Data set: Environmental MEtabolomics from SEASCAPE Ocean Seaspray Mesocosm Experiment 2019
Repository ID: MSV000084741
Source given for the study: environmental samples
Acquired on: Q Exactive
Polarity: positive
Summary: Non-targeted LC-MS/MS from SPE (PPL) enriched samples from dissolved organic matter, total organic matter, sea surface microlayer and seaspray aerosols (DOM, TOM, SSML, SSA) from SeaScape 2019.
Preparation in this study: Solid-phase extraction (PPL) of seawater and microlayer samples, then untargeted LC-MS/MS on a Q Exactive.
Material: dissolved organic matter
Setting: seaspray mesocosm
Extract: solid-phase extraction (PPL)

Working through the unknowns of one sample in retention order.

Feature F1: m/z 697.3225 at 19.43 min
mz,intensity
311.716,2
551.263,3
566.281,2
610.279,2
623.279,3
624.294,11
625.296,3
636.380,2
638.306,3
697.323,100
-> Neutral losses: C6H10O4 to 551.263.

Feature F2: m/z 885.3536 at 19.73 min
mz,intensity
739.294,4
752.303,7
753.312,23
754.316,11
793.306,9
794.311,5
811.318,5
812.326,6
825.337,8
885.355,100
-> Neutral losses: C5H8O4 to 753.312, C6H10O4 to 739.294.

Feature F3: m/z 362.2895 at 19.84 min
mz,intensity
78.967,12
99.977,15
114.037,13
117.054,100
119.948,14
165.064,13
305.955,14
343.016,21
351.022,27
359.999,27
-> Tentative composition C19H40NO5+. This scan alone may not settle the call.
